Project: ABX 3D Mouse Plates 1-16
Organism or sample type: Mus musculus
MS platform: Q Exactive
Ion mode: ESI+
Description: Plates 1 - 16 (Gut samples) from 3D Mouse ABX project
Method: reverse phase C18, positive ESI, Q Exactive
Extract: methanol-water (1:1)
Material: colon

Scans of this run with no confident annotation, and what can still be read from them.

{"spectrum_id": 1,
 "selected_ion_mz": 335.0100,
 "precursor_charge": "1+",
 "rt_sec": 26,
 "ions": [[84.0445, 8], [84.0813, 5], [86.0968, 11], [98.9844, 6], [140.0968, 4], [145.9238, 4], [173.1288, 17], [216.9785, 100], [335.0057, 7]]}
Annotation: Ranked ion formulas (unconfirmed): C11H12ClN2O6S+ (score 0.45, explains 72%). Low-mass fragments fit 86.0968 C5H12N+, 84.0445 C4H6NO+.

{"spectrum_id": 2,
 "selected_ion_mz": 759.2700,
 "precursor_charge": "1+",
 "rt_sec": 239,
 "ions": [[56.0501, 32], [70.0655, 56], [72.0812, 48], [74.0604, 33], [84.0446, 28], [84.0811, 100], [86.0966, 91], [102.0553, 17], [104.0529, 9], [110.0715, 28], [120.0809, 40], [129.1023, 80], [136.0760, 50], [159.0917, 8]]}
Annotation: Low-mass fragments fit 159.0917 C10H11N2+, 136.0760 C8H10NO+, 129.1023 C6H13N2O+, 120.0809 C8H10N+, 110.0715 C5H8N3+, 102.0553 C4H8NO2+, 86.0966 C5H12N+, 84.0811 C5H10N+, 84.0446 C4H6NO+, 74.0604 C3H8NO+, 72.0812 C4H10N+, 70.0655 C4H8N+, 56.0501 C3H6N+.

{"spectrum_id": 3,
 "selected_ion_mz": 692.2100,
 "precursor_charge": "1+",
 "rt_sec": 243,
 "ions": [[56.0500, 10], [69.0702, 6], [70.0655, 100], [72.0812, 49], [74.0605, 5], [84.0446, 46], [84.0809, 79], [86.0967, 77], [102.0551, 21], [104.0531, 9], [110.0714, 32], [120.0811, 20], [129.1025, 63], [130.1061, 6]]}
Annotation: Ranked ion formulas (unconfirmed): C34H34N3O13+ (score 0.12, explains 89%). Low-mass fragments fit 129.1025 C6H13N2O+, 120.0811 C8H10N+, 110.0714 C5H8N3+, 102.0551 C4H8NO2+, 86.0967 C5H12N+, 84.0809 C5H10N+, 84.0446 C4H6NO+, 74.0605 C3H8NO+, 72.0812 C4H10N+, 70.0655 C4H8N+, 69.0702 C5H9+, 56.0500 C3H6N+.

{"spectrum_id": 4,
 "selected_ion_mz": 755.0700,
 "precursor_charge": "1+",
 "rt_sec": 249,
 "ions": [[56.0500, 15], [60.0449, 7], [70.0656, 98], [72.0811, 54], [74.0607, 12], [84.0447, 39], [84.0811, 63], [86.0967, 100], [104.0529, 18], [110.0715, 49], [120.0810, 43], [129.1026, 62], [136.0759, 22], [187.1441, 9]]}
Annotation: Low-mass fragments fit 136.0759 C8H10NO+, 129.1026 C6H13N2O+, 120.0810 C8H10N+, 110.0715 C5H8N3+, 86.0967 C5H12N+, 84.0811 C5H10N+, 84.0447 C4H6NO+, 74.0607 C3H8NO+, 72.0811 C4H10N+, 70.0656 C4H8N+, 60.0449 C2H6NO+, 56.0500 C3H6N+.

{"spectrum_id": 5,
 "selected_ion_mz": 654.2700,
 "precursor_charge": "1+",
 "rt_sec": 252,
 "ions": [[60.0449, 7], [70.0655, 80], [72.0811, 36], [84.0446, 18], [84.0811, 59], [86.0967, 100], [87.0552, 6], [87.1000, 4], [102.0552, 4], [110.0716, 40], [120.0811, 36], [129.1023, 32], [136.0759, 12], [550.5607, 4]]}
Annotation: Low-mass fragments fit 136.0759 C8H10NO+, 129.1023 C6H13N2O+, 120.0811 C8H10N+, 110.0716 C5H8N3+, 87.0552 C3H7N2O+, 86.0967 C5H12N+, 84.0811 C5H10N+, 84.0446 C4H6NO+, 72.0811 C4H10N+, 70.0655 C4H8N+, 60.0449 C2H6NO+.

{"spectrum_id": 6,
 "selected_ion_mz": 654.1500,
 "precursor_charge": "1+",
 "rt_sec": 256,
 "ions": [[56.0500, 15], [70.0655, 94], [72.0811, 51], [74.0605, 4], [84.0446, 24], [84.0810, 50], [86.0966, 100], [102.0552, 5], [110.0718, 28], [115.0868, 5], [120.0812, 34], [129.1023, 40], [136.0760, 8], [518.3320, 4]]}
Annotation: Low-mass fragments fit 136.0760 C8H10NO+, 129.1023 C6H13N2O+, 120.0812 C8H10N+, 86.0966 C5H12N+, 84.0810 C5H10N+, 84.0446 C4H6NO+, 72.0811 C4H10N+, 70.0655 C4H8N+, 56.0500 C3H6N+.

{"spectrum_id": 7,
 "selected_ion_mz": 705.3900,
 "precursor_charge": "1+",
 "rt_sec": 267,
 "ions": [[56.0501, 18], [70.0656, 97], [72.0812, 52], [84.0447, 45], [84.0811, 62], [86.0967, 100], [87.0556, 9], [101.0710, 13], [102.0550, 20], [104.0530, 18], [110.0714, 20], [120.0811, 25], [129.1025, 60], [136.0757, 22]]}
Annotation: Low-mass fragments fit 136.0757 C8H10NO+, 129.1025 C6H13N2O+, 120.0811 C8H10N+, 110.0714 C5H8N3+, 102.0550 C4H8NO2+, 101.0710 C4H9N2O+, 87.0556 C3H7N2O+, 86.0967 C5H12N+, 84.0811 C5H10N+, 84.0447 C4H6NO+, 72.0812 C4H10N+, 70.0656 C4H8N+, 56.0501 C3H6N+.

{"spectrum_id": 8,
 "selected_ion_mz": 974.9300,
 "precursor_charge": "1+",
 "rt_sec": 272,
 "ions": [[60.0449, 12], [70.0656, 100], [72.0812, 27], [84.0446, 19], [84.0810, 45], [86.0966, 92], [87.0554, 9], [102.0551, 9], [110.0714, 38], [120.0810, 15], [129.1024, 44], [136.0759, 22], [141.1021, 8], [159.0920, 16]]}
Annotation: Low-mass fragments fit 159.0920 C10H11N2+, 136.0759 C8H10NO+, 129.1024 C6H13N2O+, 120.0810 C8H10N+, 110.0714 C5H8N3+, 102.0551 C4H8NO2+, 87.0554 C3H7N2O+, 86.0966 C5H12N+, 84.0810 C5H10N+, 84.0446 C4H6NO+, 72.0812 C4H10N+, 70.0656 C4H8N+, 60.0449 C2H6NO+.

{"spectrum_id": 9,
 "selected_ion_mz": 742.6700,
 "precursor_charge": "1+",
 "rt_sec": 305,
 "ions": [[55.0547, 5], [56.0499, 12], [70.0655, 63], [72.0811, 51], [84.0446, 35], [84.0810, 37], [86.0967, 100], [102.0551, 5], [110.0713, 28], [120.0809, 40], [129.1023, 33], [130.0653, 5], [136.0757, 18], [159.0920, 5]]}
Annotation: Ranked ion formulas (unconfirmed): C43H88N3O6+ (score 0.17, explains 95%). Low-mass fragments fit 159.0920 C10H11N2+, 136.0757 C8H10NO+, 129.1023 C6H13N2O+, 120.0809 C8H10N+, 110.0713 C5H8N3+, 102.0551 C4H8NO2+, 86.0967 C5H12N+, 84.0810 C5H10N+, 84.0446 C4H6NO+, 72.0811 C4H10N+, 70.0655 C4H8N+, 56.0499 C3H6N+, 55.0547 C4H7+.

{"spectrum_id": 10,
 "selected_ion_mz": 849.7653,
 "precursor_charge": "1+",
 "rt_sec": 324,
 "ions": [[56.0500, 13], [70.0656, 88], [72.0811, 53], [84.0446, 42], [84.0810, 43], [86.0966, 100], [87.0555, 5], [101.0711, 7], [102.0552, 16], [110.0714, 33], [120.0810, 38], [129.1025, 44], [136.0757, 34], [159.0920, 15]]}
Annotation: Low-mass fragments fit 159.0920 C10H11N2+, 136.0757 C8H10NO+, 129.1025 C6H13N2O+, 120.0810 C8H10N+, 110.0714 C5H8N3+, 102.0552 C4H8NO2+, 101.0711 C4H9N2O+, 87.0555 C3H7N2O+, 86.0966 C5H12N+, 84.0810 C5H10N+, 84.0446 C4H6NO+, 72.0811 C4H10N+, 70.0656 C4H8N+, 56.0500 C3H6N+.

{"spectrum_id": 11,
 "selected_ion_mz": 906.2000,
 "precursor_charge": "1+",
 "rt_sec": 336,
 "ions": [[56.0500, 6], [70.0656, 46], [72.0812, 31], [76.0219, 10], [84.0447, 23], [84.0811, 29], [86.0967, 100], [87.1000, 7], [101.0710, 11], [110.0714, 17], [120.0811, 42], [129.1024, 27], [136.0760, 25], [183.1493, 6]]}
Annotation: Low-mass fragments fit 136.0760 C8H10NO+, 129.1024 C6H13N2O+, 120.0811 C8H10N+, 110.0714 C5H8N3+, 101.0710 C4H9N2O+, 86.0967 C5H12N+, 84.0811 C5H10N+, 84.0447 C4H6NO+, 72.0812 C4H10N+, 70.0656 C4H8N+, 56.0500 C3H6N+.

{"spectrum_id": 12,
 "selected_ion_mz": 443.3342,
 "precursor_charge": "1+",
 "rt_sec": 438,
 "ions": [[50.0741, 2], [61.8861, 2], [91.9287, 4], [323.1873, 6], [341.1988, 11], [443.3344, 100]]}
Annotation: Ion formula probably C23H48NaO6+. This ion alone may not settle the call.
